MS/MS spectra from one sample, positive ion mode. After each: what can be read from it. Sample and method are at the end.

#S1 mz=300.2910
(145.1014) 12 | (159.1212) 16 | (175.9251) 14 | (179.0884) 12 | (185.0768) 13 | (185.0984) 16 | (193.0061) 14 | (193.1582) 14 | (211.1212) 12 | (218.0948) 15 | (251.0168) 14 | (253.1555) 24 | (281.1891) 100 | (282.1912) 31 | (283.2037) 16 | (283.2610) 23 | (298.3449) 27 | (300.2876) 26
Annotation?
Ion formula probably C18H38NO2+. Much of the strong signal is not assigned to this ion. Eluted at 570 s.

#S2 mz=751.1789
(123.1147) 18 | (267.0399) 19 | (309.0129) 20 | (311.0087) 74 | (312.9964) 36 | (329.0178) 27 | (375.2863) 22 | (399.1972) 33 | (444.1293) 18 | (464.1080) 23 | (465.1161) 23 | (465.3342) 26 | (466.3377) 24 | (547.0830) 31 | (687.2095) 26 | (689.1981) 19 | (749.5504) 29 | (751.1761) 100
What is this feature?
No confident match or formula. Eluted at 756 s.

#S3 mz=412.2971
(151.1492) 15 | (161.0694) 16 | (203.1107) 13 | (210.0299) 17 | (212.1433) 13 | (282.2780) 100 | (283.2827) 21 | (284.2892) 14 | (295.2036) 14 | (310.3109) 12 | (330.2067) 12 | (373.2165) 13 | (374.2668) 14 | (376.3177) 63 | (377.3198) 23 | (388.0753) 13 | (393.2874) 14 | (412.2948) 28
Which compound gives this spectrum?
Mass differences fit HCl to 376.3177. By mass alone: 151.1492 C11H19+. Eluted at 692 s.

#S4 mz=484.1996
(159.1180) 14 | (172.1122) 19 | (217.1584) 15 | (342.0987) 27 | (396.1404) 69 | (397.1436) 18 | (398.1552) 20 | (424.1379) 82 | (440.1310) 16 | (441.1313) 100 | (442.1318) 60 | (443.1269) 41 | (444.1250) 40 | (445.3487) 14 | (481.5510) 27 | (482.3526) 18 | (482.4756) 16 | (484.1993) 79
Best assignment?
Unassigned. Eluted at 749 s.

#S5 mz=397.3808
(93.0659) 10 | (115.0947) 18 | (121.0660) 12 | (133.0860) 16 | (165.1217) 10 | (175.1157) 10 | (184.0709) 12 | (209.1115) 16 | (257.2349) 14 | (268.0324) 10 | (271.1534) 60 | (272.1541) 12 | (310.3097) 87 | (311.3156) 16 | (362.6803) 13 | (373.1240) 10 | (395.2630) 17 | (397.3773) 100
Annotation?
Ion formula probably C24H49N2O2+. This scan alone may not settle the call. Eluted at 612 s.

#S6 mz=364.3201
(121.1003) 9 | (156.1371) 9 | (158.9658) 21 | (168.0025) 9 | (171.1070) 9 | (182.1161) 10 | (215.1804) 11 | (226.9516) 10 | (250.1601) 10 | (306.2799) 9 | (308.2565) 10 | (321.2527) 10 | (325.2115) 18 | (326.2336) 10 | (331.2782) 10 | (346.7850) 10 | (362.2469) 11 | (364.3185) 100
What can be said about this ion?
Ion formula probably C21H43NNaO2+. This ion alone may not settle the call. Eluted at 749 s.

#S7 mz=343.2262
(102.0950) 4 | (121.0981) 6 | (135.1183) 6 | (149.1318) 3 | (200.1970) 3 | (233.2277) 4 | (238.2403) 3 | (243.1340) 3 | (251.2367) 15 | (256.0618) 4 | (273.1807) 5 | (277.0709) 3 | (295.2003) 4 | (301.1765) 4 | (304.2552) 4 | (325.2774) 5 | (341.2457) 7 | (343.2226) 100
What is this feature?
Mass differences fit C3H6 to 301.1765. By mass alone: 135.1183 C10H15+. Eluted at 675 s.

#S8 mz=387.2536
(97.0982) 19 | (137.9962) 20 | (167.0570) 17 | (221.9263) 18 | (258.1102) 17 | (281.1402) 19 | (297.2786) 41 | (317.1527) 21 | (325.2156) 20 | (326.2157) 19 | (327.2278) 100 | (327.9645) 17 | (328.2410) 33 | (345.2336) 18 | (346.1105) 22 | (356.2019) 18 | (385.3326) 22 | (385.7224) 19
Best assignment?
Mass differences fit C2H4O2 to 327.2278. Eluted at 614 s.

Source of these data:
Organism or sample type: Veillonella sp. 6127
Mass spectrometer: maXis
Material: biofilm extract
Dataset: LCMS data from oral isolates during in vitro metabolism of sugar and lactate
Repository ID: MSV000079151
